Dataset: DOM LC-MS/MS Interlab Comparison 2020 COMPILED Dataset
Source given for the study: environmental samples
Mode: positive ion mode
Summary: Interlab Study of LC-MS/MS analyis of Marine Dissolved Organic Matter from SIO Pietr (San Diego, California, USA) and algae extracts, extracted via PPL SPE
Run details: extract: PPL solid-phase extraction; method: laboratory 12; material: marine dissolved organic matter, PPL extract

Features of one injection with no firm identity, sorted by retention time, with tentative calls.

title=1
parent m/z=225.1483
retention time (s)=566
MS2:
55.055	16 <C4H7+ (C9H14O3 lost)>
57.071	15 <C4H9+ (C9H12O3 lost)>
67.055	22 <C5H7+ (C8H14O3 lost)>
69.071	24 <C5H9+ (C8H12O3 lost)>
79.055	13 <C6H7+ (C7H14O3 lost)>
81.071	59 <C6H9+ (C7H12O3 lost)>
83.086	52 <C6H11+ (C7H10O3 lost)>
93.071	26 <C7H9+ (C6H12O3 lost)>
95.086	59 <C7H11+ (C6H10O3 lost)>
97.066	20 <C6H9O+ (C7H12O2 lost)>
97.102	32 <C7H13+ (C6H8O3 lost)>
107.086	39 <C8H11+ (C5H10O3 lost)>
109.065	23 <C7H9O+ (C6H12O2 lost)>
109.102	20 <C8H13+ (C5H8O3 lost)>
111.081	18 <C7H11O+ (C6H10O2 lost)>
119.086	14 <C9H11+ (C4H10O3 lost)>
121.102	37
124.113	13
137.096	14 <C9H13O+ (C4H8O2 lost)>
147.117	22 <C11H15+ (C2H6O3 lost)>
163.148	51 <C12H19+ (CH2O3 lost)>
165.128	18 <C11H17O+ (C2H4O2 lost)>
173.133	13
180.175	100
181.159	20 <C12H21O+ (CO2 lost)>
193.123	16 <C12H17O2+ (CH4O lost)>
198.186	17
225.149	85 <C13H21O3+ (precursor)>
Result: Composition C13H21O3+; not identified further.

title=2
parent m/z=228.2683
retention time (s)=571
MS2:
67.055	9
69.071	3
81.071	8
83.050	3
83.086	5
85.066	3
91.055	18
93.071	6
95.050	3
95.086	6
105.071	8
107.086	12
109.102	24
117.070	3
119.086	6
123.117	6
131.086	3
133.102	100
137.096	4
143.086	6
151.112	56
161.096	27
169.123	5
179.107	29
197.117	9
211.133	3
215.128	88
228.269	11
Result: Ion formula probably C15H34N+. This spectrum alone may not be enough to confirm it. Much of the strong signal is not assigned to this ion.

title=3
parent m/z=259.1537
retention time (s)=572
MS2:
67.055	10 <C5H7+ (C8H16O5 lost)>
69.071	9 <C5H9+ (C8H14O5 lost)>
81.071	22 <C6H9+ (C7H14O5 lost)>
83.086	16 <C6H11+ (C7H12O5 lost)>
91.055	6 <C7H7+ (C6H16O5 lost)>
93.071	11 <C7H9+ (C6H14O5 lost)>
95.086	18 <C7H11+ (C6H12O5 lost)>
97.066	7 <C6H9O+ (C7H14O4 lost)>
97.102	12 <C7H13+ (C6H10O5 lost)>
107.086	24 <C8H11+ (C5H12O5 lost)>
111.081	7 <C7H11O+ (C6H12O4 lost)>
121.102	23
125.097	13 <C8H13O+ (C5H10O4 lost)>
131.086	22 <C10H11+ (C3H12O5 lost)>
139.112	8 <C9H15O+ (C4H8O4 lost)>
149.097	23 <C10H13O+ (C3H10O4 lost)>
153.091	20 <C9H13O2+ (C4H10O3 lost)>
163.148	33 <C12H19+ (CH4O5 lost)>
164.152	8
167.107	14 <C10H15O2+ (C3H8O3 lost)>
173.133	12
180.175	26
181.123	7 <C11H17O2+ (C2H6O3 lost)>
181.159	15 <C12H21O+ (CH2O4 lost)>
195.102	27 <C11H15O3+ (C2H8O2 lost)>
213.112	25
226.181	100
227.184	32
Result: Ion formula probably C13H23O5+.

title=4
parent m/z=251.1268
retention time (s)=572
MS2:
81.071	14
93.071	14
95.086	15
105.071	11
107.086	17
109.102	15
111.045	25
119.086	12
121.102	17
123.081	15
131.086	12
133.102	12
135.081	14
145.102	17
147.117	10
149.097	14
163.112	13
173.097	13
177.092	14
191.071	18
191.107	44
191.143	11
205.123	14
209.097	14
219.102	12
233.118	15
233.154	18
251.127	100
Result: Mass differences fit H2O to 233.118, CH4O to 219.102, CH2O2 to 205.123, C2H4O2 to 191.107. By mass alone: 149.097 C10H13O+, 147.117 C11H15+, 131.086 C10H11+, 119.086 C9H11+, 111.045 C6H7O2+, 109.102 C8H13+, 107.086 C8H11+, 105.071 C8H9+, 95.086 C7H11+, 93.071 C7H9+, 81.071 C6H9+. No formula scored well. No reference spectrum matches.

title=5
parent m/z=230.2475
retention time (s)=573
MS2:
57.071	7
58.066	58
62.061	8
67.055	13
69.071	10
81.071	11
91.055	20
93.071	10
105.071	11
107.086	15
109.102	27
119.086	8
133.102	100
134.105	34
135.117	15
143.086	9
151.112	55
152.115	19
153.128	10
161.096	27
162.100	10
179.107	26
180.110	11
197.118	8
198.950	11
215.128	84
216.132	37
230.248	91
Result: Ion formula probably C14H32NO+. Much of the strong signal is not assigned to this ion.

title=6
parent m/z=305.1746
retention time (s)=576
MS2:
58.066	36
91.055	100 <C7H7+>
92.058	10
212.238	44
213.241	9
Result: Ion formula probably C18H25O4+.

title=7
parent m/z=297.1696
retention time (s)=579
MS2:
81.071	40 <C6H9+>
93.071	28 <C7H9+>
95.050	58 <C6H7O+>
95.086	40 <C7H11+>
107.050	34 <C7H7O+ (C9H18O4 lost)>
107.086	32 <C8H11+ (C8H14O5 lost)>
109.102	29 <C8H13+ (C8H12O5 lost)>
121.102	27
123.081	27
131.086	26 <C10H11+ (C6H14O5 lost)>
135.044	28 <C8H7O2+ (C8H18O3 lost)>
145.102	45
149.097	51 <C10H13O+ (C6H12O4 lost)>
159.117	31 <C12H15+ (C4H10O5 lost)>
163.112	31 <C11H15O+ (C5H10O4 lost)>
167.071	48 <C9H11O3+ (C7H14O2 lost)>
169.101	44 <C13H13+ (C3H12O5 lost)>
177.091	27 <C11H13O2+ (C5H12O3 lost)>
187.112	84 <C13H15O+ (C3H10O4 lost)>
191.107	96 <C12H15O2+ (C4H10O3 lost)>
205.123	51 <C13H17O2+ (C3H8O3 lost)>
219.138	41 <C14H19O2+ (C2H6O3 lost)>
223.132	67
233.118	77 <C14H17O3+ (C2H8O2 lost)>
237.147	26
247.133	32 <C15H19O3+ (CH6O2 lost)>
251.126	28
265.144	100 <C15H21O4+ (CH4O lost)>
Result: Ion C16H25O5+, likely [M+H]+ of C16H24O5; structure open.

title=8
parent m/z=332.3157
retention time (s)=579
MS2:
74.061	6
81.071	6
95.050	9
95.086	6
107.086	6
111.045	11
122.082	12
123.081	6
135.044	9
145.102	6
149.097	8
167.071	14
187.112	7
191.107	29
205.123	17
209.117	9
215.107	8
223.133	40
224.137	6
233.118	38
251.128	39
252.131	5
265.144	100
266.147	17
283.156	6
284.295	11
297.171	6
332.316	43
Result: Ion formula probably C19H42NO3+. This spectrum alone may not be enough to confirm it. Much of the strong signal is not assigned to this ion.

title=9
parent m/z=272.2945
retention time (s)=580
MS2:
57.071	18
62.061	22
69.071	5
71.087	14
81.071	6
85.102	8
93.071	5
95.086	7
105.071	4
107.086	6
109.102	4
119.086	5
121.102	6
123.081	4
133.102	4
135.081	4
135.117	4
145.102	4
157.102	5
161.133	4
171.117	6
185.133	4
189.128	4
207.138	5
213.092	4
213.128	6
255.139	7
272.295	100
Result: Ion formula probably C17H38NO+.

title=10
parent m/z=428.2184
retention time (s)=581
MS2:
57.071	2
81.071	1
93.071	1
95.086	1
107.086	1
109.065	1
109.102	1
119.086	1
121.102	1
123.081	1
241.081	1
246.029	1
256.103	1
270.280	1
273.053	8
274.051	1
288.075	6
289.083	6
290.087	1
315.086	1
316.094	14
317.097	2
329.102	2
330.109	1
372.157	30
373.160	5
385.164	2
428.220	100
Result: Mass differences fit C4H8 to 372.157. Formula candidates: C23H30N3O5+ 0.14. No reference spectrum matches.

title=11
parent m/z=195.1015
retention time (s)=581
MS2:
55.019	29 <C3H3O+ (C8H12O2 lost)>
57.035	15 <C3H5O+ (C8H10O2 lost)>
67.055	23 <C5H7+ (C6H8O3 lost)>
72.938	18
79.055	25 <C6H7+ (C5H8O3 lost)>
81.071	15 <C6H9+ (C5H6O3 lost)>
83.050	28 <C5H7O+ (C6H8O2 lost)>
93.071	41 <C7H9+ (C4H6O3 lost)>
95.086	18 <C7H11+ (C4H4O3 lost)>
97.066	29 <C6H9O+ (C5H6O2 lost)>
107.086	44 <C8H11+ (C3H4O3 lost)>
109.102	61 <C8H13+ (C3H2O3 lost)>
111.045	37 <C6H7O2+ (C5H8O lost)>
113.964	100
121.102	62
131.086	21 <C10H11+ (CH2O2 + H2O lost)>
131.975	75
135.081	32
135.117	22
137.096	15 <C9H13O+ (C2H2O2 lost)>
139.112	75 <C9H15O+ (C2O2 lost)>
148.121	15
149.096	45 <C10H13O+ (CH2O2 lost)>
154.991	14
155.107	25
167.107	73 <C10H15O2+ (CO lost)>
177.091	16 <C11H13O2+ (H2O lost)>
195.102	56 <C11H15O3+ (precursor)>
Result: Composition C11H15O3+; not identified further.

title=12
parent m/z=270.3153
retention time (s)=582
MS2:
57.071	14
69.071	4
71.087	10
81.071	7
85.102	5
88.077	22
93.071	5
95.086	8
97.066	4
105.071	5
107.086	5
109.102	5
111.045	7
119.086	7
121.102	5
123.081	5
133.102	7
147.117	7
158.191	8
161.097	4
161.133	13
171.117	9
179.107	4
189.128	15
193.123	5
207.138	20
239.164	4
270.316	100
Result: Ion formula probably C18H40N+.

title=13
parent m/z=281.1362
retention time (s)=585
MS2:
57.071	34 <C4H9+>
71.087	21 <C5H11+>
81.071	7 <C6H9+>
89.061	59 <C4H9O2+ (C9H13NaO3 lost)>
95.086	9 <C7H11+ (C6H11NaO5 lost)>
107.086	8 <C8H11+ (C5H11NaO5 lost)>
109.102	7 <C8H13+ (C5H9NaO5 lost)>
119.086	8 <C9H11+ (C4H11NaO5 lost)>
121.102	9
123.081	8
133.086	9
133.102	9
137.060	10 <C8H9O2+ (C5H13NaO3 lost)>
137.096	9 <C9H13O+ (C4H9NaO4 lost)>
147.117	7 <C11H15+ (C2H7NaO5 lost)>
151.097	58 <C6H15O4+ (C7H7NaO lost)>
161.096	7 <C11H13O+ (C2H9NaO4 lost)>
165.091	17 <C10H13O2+ (C3H9NaO3 lost)>
165.128	7 <C11H17O+ (C2H5NaO4 lost)>
203.107	9 <C13H15O2+ (H7NaO3 lost)>
203.144	15
207.138	45 <C13H19O2+ (H3NaO3 lost)>
221.117	9 <C11H18NaO3+ (C2H4O2 lost)>
231.138	7
249.149	100
250.152	7
263.165	10
281.137	56 <C13H22NaO5+ (precursor)>
Result: Ion C13H22NaO5+, likely [M+Na]+ of C13H22O5; structure open. This ion alone may not settle the call.

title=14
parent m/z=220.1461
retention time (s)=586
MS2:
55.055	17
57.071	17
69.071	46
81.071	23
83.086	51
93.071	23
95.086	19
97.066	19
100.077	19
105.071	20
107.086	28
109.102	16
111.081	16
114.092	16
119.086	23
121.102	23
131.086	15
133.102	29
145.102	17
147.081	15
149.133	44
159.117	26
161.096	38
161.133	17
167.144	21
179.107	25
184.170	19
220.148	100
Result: Mass differences fit HCl to 184.170. By mass alone: 167.144 C11H19O+, 161.133 C12H17+, 159.117 C12H15+, 149.133 C11H17+, 131.086 C10H11+, 119.086 C9H11+, 114.092 C6H12NO+, 111.081 C7H11O+, 109.102 C8H13+, 107.086 C8H11+, 105.071 C8H9+, 100.077 C5H10NO+, 97.066 C6H9O+, 95.086 C7H11+, 93.071 C7H9+, 83.086 C6H11+, 81.071 C6H9+. No formula scored well. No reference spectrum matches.

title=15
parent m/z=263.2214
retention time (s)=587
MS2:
57.071	29 <C4H9+>
69.071	3
71.087	38 <C5H11+ (C9H20O4 lost)>
89.061	100
90.064	3
93.071	2
95.050	5 <C6H7O+ (C8H24O3 lost)>
95.086	2
107.071	7 <C4H11O3+ (C10H20O lost)>
107.086	3
119.086	3
121.102	3
123.081	2
133.086	12
133.101	3
147.117	2
149.097	3
151.097	31 <C6H15O4+ (C8H16 lost)>
157.102	2
161.096	3
189.091	3
189.128	2
203.107	6
203.143	3
207.136	3
231.102	2
245.154	4
Result: [M+H]+ of C14H30O4; best candidate, uncertain: 2-[2-(2-octoxyethoxy)ethoxy]ethanol, CCCCCCCCOCCOCCOCCO.
Chance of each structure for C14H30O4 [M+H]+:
- 2-[2-(2-octoxyethoxy)ethoxy]ethanol, CCCCCCCCOCCOCCOCCO 69%
- 2-[2-[2-(2-ethylhexoxy)ethoxy]ethoxy]ethanol, CCCCC(CC)COCCOCCOCCO 4%
- something else 27%

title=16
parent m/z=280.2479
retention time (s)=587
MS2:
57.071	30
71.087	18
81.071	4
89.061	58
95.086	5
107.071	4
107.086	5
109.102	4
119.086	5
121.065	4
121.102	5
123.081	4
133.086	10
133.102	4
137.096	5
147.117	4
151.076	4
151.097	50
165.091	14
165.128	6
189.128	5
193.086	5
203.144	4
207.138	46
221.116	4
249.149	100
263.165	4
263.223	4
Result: Composition C14H34NO4+; not identified further. This ion alone may not settle the call. Much of the strong signal is not assigned to this ion.

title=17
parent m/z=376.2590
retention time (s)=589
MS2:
57.071	12 <C4H9+>
81.071	3 <C6H9+>
93.071	2 <C7H9+>
95.086	3 <C7H11+>
107.086	3 <C8H11+>
109.065	3 <C7H9O+>
119.086	3 <C9H11+>
121.102	3
123.081	2
133.102	2
135.081	3
149.097	2 <C10H13O+>
157.102	3 <C12H13+>
159.117	2 <C12H15+>
171.117	2 <C13H15+>
209.130	7 <C11H17N2O2+ (C10H17NO lost)>
218.129	2
275.176	3 <C16H23N2O2+ (C5H11NO lost)>
285.149	2
292.202	7 <C16H26N3O2+ (C5H8O lost)>
293.185	8
299.165	3
302.187	15 <C17H24N3O2+ (C4H10O lost)>
327.159	2
345.170	3
358.249	2
359.186	2
376.260	100 <C21H34N3O3+ (precursor)>
Result: Ion formula probably C21H34N3O3+.
Chance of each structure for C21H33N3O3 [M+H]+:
- CC(C)(C)C(=O)Nc1cc(NC(=O)C(C)(C)C)cc(NC(=O)C(C)(C)C)c1 38%
- something else 62%

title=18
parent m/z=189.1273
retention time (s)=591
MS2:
55.055	2 <C4H7+ (C9H10O lost)>
69.071	3 <C5H9+ (C8H8O lost)>
81.071	2 <C6H9+ (C7H8O lost)>
83.086	6 <C6H11+ (C7H6O lost)>
91.055	2 <C7H7+ (C6H10O lost)>
93.071	2 <C7H9+ (C6H8O lost)>
95.086	2 <C7H11+ (C6H6O lost)>
99.045	2
105.071	5 <C8H9+ (C5H8O lost)>
107.086	2 <C8H11+ (C5H6O lost)>
111.081	5 <C7H11O+ (C6H6 lost)>
119.086	7 <C9H11+ (C4H6O lost)>
129.070	2 <C10H9+ (C3H8O lost)>
133.102	6
143.071	2
143.086	4 <C11H11+ (C2H6O lost)>
145.102	3
147.081	5 <C10H11O+ (C3H6 lost)>
147.117	5 <C11H15+ (C2H2O lost)>
149.024	18
149.060	2
157.086	2
161.097	7 <C11H13O+ (C2H4 lost)>
161.133	3 <C12H17+ (CO lost)>
171.080	2
171.117	4 <C13H15+ (H2O lost)>
174.105	9 <C12H14O+•>
189.128	100 <C13H17O+ (precursor)>
Result: Composition C13H17O+; not identified further.

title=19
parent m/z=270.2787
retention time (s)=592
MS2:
57.071	11 <C4H9+>
67.055	5 <C5H7+>
69.071	3 <C5H9+>
71.087	7 <C5H11+ (C12H25NO lost)>
81.071	8 <C6H9+ (C11H27NO lost)>
83.086	4 <C6H11+ (C11H25NO lost)>
85.102	4 <C6H13+ (C11H23NO lost)>
88.077	21 <C4H10NO+ (C13H26 lost)>
93.071	6 <C7H9+ (C10H27NO lost)>
95.086	12 <C7H11+ (C10H25NO lost)>
97.066	5 <C6H9O+ (C11H27N lost)>
105.071	3
107.086	5 <C8H11+ (C9H25NO lost)>
109.102	7 <C8H13+ (C9H23NO lost)>
111.045	5
111.081	6 <C7H11O+ (C10H25N lost)>
119.086	6
121.065	5
121.102	5
133.102	5
135.117	6 <C10H15+ (C7H21NO lost)>
147.117	4
161.096	3
175.149	20
179.107	3
193.159	3
195.102	7
270.280	100 <C17H36NO+ (precursor)>
Result: Ion formula probably C17H36NO+. This scan alone may not settle the call.
